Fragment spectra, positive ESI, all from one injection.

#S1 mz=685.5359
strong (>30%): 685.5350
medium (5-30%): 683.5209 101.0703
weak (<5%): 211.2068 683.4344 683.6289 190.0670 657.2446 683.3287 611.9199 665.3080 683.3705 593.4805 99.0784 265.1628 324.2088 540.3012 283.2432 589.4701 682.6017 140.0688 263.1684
Fragments with one fitting formula: 101.0703 C4H9N2O+. RT = 13.7 min

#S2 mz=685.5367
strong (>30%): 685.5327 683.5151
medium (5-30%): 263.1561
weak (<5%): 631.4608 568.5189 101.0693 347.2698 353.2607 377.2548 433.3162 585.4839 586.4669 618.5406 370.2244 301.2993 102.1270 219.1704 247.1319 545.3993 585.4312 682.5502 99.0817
Fragments with one fitting formula: 102.1270 C6H16N+, 101.0693 C4H9N2O+. RT = 13.8 min

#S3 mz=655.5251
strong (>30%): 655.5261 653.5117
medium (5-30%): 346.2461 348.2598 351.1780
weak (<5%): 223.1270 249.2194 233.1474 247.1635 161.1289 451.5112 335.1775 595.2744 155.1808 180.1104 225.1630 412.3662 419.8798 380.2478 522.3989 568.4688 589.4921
Likely inorganic or metal-containing ion. This scan alone may not settle the call. (p = 0.72). RT = 13.8 min

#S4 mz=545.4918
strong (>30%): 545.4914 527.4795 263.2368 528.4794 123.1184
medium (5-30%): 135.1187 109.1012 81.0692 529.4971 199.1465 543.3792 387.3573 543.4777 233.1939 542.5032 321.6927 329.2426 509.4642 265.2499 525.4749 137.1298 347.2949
Ion formula probably C36H65O3+. RT = 13.8 min

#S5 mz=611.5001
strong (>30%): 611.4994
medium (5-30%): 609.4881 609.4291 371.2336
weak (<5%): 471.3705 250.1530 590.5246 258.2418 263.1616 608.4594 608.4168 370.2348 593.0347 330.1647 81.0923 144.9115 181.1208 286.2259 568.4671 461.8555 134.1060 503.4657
Ion formula probably C40H67O4+. This scan alone may not settle the call. RT = 13.8 min

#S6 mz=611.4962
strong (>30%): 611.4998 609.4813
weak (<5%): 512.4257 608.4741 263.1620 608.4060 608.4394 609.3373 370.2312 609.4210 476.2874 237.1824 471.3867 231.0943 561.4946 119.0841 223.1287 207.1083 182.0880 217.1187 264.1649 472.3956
Ion formula probably C40H67O4+. This scan alone may not settle the call. RT = 13.8 min

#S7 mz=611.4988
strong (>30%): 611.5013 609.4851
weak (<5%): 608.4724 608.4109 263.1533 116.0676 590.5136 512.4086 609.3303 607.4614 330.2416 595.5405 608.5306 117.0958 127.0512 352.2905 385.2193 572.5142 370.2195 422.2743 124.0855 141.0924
Ion formula probably C40H67O4+. This scan alone may not settle the call. RT = 13.8 min

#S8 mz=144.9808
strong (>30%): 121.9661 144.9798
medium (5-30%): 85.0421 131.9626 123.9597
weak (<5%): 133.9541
Likely inorganic or metal-containing ion. (p = 0.80). RT = 13.8 min

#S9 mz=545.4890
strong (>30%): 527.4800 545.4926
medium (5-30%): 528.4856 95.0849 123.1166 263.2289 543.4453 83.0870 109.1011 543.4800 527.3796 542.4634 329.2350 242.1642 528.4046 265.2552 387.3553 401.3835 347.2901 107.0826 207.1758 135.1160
Tentative formulas, best first: C36H65O3+ (48% of fragment height); C31H65N2O5+ (60% of fragment height). The first would be C36H64O3 as [M+H]+. If C36H65O3+: fragment formulas: 527.4800 C36H63O2+, 347.2901 C23H39O2+, 135.1160 C10H15+, 123.1166 C9H15+, 109.1011 C8H13+, 95.0849 C7H11+. Mass differences fit H2O to 527.4800. RT = 13.8 min

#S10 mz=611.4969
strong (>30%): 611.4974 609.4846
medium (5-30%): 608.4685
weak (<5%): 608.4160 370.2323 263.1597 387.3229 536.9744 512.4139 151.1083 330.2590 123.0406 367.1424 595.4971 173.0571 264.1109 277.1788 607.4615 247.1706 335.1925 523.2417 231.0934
Ion formula probably C40H67O4+. This scan alone may not settle the call. RT = 13.8 min

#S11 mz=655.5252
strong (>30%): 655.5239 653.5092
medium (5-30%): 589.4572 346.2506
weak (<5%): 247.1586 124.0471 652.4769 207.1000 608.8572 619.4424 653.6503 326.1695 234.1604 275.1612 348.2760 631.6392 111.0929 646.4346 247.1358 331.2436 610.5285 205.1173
Likely inorganic or metal-containing ion. This scan alone may not settle the call. (p = 0.78). RT = 13.8 min

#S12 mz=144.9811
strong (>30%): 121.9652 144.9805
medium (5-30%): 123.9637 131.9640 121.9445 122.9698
Likely inorganic or metal-containing ion. (p = 0.80). RT = 13.8 min

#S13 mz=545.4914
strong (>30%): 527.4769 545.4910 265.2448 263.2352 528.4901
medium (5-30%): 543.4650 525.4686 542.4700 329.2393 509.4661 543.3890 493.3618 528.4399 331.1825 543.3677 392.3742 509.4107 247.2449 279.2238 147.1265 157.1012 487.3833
Fragments with one fitting formula: 157.1012 C12H13+. RT = 13.8 min

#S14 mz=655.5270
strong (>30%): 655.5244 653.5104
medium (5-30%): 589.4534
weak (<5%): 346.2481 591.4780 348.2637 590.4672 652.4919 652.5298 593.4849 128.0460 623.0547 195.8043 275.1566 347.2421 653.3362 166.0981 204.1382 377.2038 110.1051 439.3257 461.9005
Likely inorganic or metal-containing ion. This scan alone may not settle the call. (p = 0.77). RT = 13.8 min

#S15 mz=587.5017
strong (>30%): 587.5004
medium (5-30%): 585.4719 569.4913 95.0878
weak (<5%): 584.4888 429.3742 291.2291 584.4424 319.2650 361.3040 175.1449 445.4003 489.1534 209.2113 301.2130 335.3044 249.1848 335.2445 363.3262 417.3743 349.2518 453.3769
Ion formula probably C38H67O4+. This scan alone may not settle the call. RT = 13.9 min

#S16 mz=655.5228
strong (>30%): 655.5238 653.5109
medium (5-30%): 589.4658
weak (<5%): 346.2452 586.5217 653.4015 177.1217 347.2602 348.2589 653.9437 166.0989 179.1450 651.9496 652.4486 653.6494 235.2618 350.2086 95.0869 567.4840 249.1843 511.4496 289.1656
Likely inorganic or metal-containing ion. This scan alone may not settle the call. (p = 0.78). RT = 13.9 min

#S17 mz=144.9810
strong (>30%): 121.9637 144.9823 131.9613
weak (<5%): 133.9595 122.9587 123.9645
Likely inorganic or metal-containing ion. (p = 0.80). RT = 13.9 min

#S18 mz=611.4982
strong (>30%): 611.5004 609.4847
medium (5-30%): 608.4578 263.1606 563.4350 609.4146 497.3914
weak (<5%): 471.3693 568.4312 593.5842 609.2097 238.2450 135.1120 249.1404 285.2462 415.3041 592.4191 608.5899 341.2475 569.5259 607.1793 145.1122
Ion formula probably C40H67O4+. This scan alone may not settle the call. RT = 13.9 min

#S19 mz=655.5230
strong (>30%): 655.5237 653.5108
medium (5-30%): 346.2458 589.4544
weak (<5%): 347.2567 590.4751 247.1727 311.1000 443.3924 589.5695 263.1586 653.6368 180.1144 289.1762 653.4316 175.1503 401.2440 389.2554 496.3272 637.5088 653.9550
Likely inorganic or metal-containing ion. This scan alone may not settle the call. (p = 0.78). RT = 13.9 min

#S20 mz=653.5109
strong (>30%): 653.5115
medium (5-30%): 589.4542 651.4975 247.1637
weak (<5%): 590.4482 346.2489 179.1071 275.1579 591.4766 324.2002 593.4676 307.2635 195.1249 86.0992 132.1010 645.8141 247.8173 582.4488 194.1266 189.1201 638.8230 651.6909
Ion formula probably C40H70NaO5+. Another ion of the same compound would help confirm this. RT = 13.9 min

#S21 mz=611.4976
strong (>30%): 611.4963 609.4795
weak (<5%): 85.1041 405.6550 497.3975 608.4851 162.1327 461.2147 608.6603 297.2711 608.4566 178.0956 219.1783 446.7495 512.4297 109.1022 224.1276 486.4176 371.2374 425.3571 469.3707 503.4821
Ion formula probably C40H67O4+. This scan alone may not settle the call. RT = 13.9 min

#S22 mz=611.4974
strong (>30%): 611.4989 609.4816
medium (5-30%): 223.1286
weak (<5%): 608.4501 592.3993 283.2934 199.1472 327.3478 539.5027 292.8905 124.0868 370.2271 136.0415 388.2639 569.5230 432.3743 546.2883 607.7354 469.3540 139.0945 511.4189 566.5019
Ion formula probably C40H67O4+. This scan alone may not settle the call. RT = 14.0 min

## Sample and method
Source: Mus musculus
MS platform: maXis
Antibiotics: none
Time: 5 months
Strain: C57Bl/6
Treatment: high-fat diet
Extract: ethanol-water (9:1)
Health: FVB, NASH driven HCC
Material: feces
Method: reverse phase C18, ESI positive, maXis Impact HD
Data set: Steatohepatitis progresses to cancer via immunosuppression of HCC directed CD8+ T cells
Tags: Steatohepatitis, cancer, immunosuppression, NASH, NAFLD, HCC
